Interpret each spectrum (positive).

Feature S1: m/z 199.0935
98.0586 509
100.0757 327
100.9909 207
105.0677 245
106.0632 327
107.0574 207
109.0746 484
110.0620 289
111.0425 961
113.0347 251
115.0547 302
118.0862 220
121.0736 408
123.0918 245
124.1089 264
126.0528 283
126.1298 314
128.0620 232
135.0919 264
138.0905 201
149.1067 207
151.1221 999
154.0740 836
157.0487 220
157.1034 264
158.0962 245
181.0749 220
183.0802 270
Best ion formula, uncertain: C9H12N4Na+. This ion alone may not settle the call. Some main peaks are unassigned, so the spectrum may be mixed. Eluted at 3.8 min.

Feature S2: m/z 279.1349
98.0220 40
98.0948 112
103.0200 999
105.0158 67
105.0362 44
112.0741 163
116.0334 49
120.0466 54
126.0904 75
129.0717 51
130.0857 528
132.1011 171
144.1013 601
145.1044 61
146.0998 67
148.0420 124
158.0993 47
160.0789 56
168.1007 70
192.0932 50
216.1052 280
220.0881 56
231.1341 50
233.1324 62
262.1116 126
Ranked ion formulas (unconfirmed): C11H23N2O4S+ 0.73. Top candidate: [M+H]+ of C11H22N2O4S. Under C11H23N2O4S+: peaks explained: 262.1116 C11H20NO4S+, 233.1324 C10H21N2O2S+, 231.1341 C10H19N2O4+, 216.1052 C10H18NO2S+, 168.1007 C9H14NO2+, 160.0789 C7H14NOS+, 158.0993 C8H16NS+, 148.0420 C5H10NO2S+, 146.0998 C7H16NS+, 144.1013 C7H14NO2+, 132.1011 C6H14NO2+, 130.0857 C6H12NO2+, 129.0717 C7H13S+, 126.0904 C7H12NO+, 120.0466 C4H10NOS+, 116.0334 C4H6NO3+, 112.0741 C6H10NO+, 105.0362 C4H9OS+, 105.0158 C3H5O4+, 103.0200 C4H7OS+, 98.0948 C6H12N+, 98.0220 C4H4NO2+. Eluted at 3.7 min.

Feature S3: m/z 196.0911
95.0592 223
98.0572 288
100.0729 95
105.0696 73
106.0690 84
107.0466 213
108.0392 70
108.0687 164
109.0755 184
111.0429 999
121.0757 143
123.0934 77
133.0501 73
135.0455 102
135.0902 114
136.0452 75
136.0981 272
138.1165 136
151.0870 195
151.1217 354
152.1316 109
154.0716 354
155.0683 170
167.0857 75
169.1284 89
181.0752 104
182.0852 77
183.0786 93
Best ion formula, uncertain: C8H15NNaO3+. This ion alone may not settle the call. Some main peaks are unassigned, so the spectrum may be mixed. Eluted at 3.9 min.

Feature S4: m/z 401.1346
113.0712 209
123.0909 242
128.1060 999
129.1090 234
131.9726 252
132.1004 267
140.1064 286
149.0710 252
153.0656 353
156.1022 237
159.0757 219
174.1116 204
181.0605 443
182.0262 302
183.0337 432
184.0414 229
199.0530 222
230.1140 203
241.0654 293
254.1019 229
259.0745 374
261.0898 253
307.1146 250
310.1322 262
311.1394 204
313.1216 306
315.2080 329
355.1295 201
Mass differences fit CH2O2 to 355.1295. Fragments with one fitting formula: 113.0712 C5H9N2O+. Ranked ion formulas (unconfirmed): C17H25N2O7S+ 0.23. Eluted at 4.0 min.

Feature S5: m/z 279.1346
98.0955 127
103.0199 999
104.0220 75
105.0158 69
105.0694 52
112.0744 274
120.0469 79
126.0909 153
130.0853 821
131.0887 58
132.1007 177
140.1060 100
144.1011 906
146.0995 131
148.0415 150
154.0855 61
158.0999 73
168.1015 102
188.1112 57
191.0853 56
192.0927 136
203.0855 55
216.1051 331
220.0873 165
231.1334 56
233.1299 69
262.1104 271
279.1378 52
Mass differences fit NH3 to 262.1104. Ranked ion formulas (unconfirmed): C11H23N2O4S+ 0.65. Top candidate: [M+H]+ of C11H22N2O4S. Under C11H23N2O4S+: assigned ions: 262.1104 C11H20NO4S+, 233.1299 C10H21N2O2S+, 231.1334 C10H19N2O4+, 216.1051 C10H18NO2S+, 203.0855 C8H15N2O2S+, 191.0853 C7H15N2O2S+, 188.1112 C9H18NOS+, 168.1015 C9H14NO2+, 158.0999 C8H16NS+, 154.0855 C8H12NO2+, 148.0415 C5H10NO2S+, 146.0995 C7H16NS+, 144.1011 C7H14NO2+, 140.1060 C8H14NO+, 132.1007 C6H14NO2+, 130.0853 C6H12NO2+, 126.0909 C7H12NO+, 120.0469 C4H10NOS+, 112.0744 C6H10NO+, 105.0694 C8H9+, 105.0158 C3H5O4+, 103.0199 C4H7OS+, 98.0955 C6H12N+. Eluted at 3.6 min.

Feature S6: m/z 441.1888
103.0200 112 C4H7OS+
105.0350 63 C4H9OS+
130.0858 233 C6H12NO2+
131.0487 53 C9H7O+
146.0590 67 C9H8NO+
148.0751 51 C9H10NO+
168.0646 50 C8H10NO3+
173.0814 66 C8H13O4+
186.0583 53
198.0583 66
204.1051 72 C9H18NO2S+
208.0971 70
211.1425 99 C11H19N2O2+
216.0685 76
216.1056 248 C10H18NO2S+
217.1079 131
234.0798 346 C9H16NO4S+
246.0797 60
262.1114 219
279.1387 51
319.1266 76
345.1461 70 C15H25N2O5S+ loss of C2H8O4
357.1479 999 C16H25N2O5S+ loss of CH8O4
358.1502 202
387.1553 76 C17H27N2O6S+ loss of 3 H2O
405.1696 193 C17H29N2O7S+ loss of 2 H2O
423.1818 155 C17H31N2O8S+ loss of H2O
441.1863 49 C17H33N2O9S+ precursor
Best ion formula, uncertain: C17H33N2O9S+. (p = 0.82). Eluted at 3.7 min.

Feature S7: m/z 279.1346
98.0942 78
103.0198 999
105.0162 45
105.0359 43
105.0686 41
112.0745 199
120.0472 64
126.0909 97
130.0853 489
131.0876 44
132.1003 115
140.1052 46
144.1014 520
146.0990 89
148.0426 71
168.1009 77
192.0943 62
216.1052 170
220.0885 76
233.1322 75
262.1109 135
Ranked ion formulas (unconfirmed): C11H23N2O4S+ 0.70. Top candidate: [M+H]+ of C11H22N2O4S. Under C11H23N2O4S+: assigned ions: 262.1109 C11H20NO4S+, 233.1322 C10H21N2O2S+, 216.1052 C10H18NO2S+, 168.1009 C9H14NO2+, 148.0426 C5H10NO2S+, 146.0990 C7H16NS+, 144.1014 C7H14NO2+, 140.1052 C8H14NO+, 132.1003 C6H14NO2+, 130.0853 C6H12NO2+, 126.0909 C7H12NO+, 120.0472 C4H10NOS+, 112.0745 C6H10NO+, 105.0686 C8H9+, 105.0359 C4H9OS+, 105.0162 C3H5O4+, 103.0198 C4H7OS+, 98.0942 C6H12N+. Eluted at 3.6 min.

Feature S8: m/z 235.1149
99.0427 49
101.0584 897 C5H9O2+
102.0620 47
111.0430 999 C6H7O2+
112.0465 68
113.0586 90 C6H9O2+
127.0748 85 C7H11O2+
129.0539 82
155.0697 490
156.0733 45
173.0808 513
174.0844 45
217.1066 48 C9H14N4NaO+ loss of H2O
Best ion formula, uncertain: C9H16N4NaO2+. This ion alone may not settle the call. (p = 0.70). Eluted at 3.8 min.

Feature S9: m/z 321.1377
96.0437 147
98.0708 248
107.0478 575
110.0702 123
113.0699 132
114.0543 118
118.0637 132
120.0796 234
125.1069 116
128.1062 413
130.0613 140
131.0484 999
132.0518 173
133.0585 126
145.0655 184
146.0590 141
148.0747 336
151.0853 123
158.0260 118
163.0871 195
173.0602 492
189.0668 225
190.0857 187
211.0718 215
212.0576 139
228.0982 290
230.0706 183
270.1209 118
Ranked ion formulas (unconfirmed): C13H26N2O3PS+ 0.15. Eluted at 4.0 min.

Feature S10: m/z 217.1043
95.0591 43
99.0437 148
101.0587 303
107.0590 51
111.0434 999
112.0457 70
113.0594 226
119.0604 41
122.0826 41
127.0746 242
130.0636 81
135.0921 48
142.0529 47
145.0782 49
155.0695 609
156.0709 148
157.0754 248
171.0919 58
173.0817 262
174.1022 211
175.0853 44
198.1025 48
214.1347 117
Ranked ion formulas (unconfirmed): C10H17O5+ 0.39. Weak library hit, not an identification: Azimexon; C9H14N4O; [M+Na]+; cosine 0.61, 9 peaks. Eluted at 3.6 min.

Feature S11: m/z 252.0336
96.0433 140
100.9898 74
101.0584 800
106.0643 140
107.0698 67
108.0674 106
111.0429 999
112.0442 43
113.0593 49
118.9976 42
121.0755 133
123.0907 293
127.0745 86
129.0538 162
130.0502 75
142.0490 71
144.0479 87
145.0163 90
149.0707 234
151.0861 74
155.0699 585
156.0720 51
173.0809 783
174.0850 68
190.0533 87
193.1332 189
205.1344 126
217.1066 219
Ranked ion formulas (unconfirmed): C8H14NO4S2+ 0.18. Eluted at 3.7 min.

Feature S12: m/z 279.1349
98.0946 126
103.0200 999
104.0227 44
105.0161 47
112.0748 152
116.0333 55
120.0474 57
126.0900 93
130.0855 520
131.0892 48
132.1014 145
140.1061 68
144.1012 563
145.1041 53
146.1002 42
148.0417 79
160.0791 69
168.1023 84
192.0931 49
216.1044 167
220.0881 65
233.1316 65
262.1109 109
Mass differences fit NH3 to 262.1109. Ranked ion formulas (unconfirmed): C11H23N2O4S+ 0.71. Top candidate: [M+H]+ of C11H22N2O4S. Under C11H23N2O4S+: peaks explained: 262.1109 C11H20NO4S+, 233.1316 C10H21N2O2S+, 216.1044 C10H18NO2S+, 168.1023 C9H14NO2+, 160.0791 C7H14NOS+, 148.0417 C5H10NO2S+, 146.1002 C7H16NS+, 144.1012 C7H14NO2+, 140.1061 C8H14NO+, 132.1014 C6H14NO2+, 130.0855 C6H12NO2+, 126.0900 C7H12NO+, 120.0474 C4H10NOS+, 116.0333 C4H6NO3+, 112.0748 C6H10NO+, 105.0161 C3H5O4+, 103.0200 C4H7OS+, 98.0946 C6H12N+. Eluted at 3.6 min.

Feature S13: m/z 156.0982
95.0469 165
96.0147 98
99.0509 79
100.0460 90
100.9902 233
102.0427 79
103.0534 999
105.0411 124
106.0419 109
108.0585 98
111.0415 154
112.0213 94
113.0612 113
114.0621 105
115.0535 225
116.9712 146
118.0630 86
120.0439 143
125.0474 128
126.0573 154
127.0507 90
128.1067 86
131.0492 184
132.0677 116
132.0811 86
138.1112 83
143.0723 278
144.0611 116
Mass differences fit C2H7N to 111.0415. Eluted at 3.9 min.

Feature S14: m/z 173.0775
99.0425 287 C5H7O2+ loss of C3H6O2
101.0585 848 C5H9O2+ loss of C3H4O2
104.0463 54
111.0431 999 C6H7O2+ loss of C2H6O2
112.0477 72
113.0581 319 C6H9O2+ loss of C2H4O2
115.0527 86
117.0575 43
117.0701 43
125.0097 40
127.0743 244 C7H11O2+ loss of CH2O2
128.0606 99
129.0546 61 C6H9O3+ loss of C2H4O
129.0694 54
130.0644 130
131.0726 123
137.0591 62 C8H9O2+ loss of 2 H2O
155.0690 423 C8H11O3+ loss of H2O
156.0781 47
157.0770 71
158.0833 306
C8H13O4+; most likely C8H12O4 as [M+H]+. No structure assigned. (p = 0.88). Eluted at 3.7 min.

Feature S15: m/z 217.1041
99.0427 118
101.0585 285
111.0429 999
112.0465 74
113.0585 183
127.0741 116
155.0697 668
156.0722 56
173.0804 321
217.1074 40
Best ion formula, uncertain: C9H14N4NaO+. This scan alone may not settle the call. (p = 0.70). Eluted at 3.7 min.

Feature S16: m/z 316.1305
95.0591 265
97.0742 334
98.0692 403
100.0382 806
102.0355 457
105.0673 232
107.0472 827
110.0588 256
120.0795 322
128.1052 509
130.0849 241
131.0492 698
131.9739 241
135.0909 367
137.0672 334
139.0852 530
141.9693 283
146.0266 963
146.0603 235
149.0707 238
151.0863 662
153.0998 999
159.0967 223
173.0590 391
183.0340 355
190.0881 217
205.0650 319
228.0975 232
Ranked ion formulas (unconfirmed): C13H22N3O4S+ 0.40. Eluted at 3.9 min.

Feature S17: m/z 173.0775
99.0429 325 C5H7O2+ loss of C3H6O2
101.0585 999 C5H9O2+ loss of C3H4O2
102.0618 75
103.0530 89
111.0425 960 C6H7O2+ loss of C2H6O2
112.0476 90
113.0585 375 C6H9O2+ loss of C2H4O2
117.0547 42 C5H9O3+ loss of C3H4O
117.0683 59
127.0742 154 C7H11O2+ loss of CH2O2
128.0608 122
129.0670 83
130.0640 250
155.0690 471 C8H11O3+ loss of H2O
156.0785 44
157.0757 59
158.0829 146
173.0804 181 C8H13O4+ precursor
C8H13O4+; most likely C8H12O4 as [M+H]+. No structure assigned. (p = 0.88). Eluted at 3.7 min.

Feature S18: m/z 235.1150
99.0427 53
101.0584 947 C5H9O2+
102.0619 50
111.0430 999 C6H7O2+
112.0464 69
113.0587 86 C6H9O2+
127.0743 72 C7H11O2+
129.0537 90
155.0698 512
156.0731 52
173.0808 557
174.0842 45
217.1073 48
Best ion formula, uncertain: C9H16N4NaO2+. This ion alone may not settle the call. (p = 0.68). Eluted at 3.7 min.

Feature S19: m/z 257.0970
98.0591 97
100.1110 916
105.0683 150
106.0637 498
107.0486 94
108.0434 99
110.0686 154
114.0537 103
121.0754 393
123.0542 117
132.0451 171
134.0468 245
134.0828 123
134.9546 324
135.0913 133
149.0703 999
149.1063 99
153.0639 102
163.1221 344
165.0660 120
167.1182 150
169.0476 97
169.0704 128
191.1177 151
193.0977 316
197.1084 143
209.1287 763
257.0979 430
Fragments with one fitting formula: 100.1110 C6H14N+. Eluted at 3.6 min.

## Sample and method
Organism or sample type: Photorhabdus or Xenorhabdus
Acquired on: impact
Preparation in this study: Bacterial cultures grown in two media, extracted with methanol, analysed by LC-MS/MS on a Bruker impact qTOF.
Material: bacterial culture extract
Extract: methanol
Method: Bruker impact qTOF LC-MS/MS
Project: PhotoXeno Thai screen
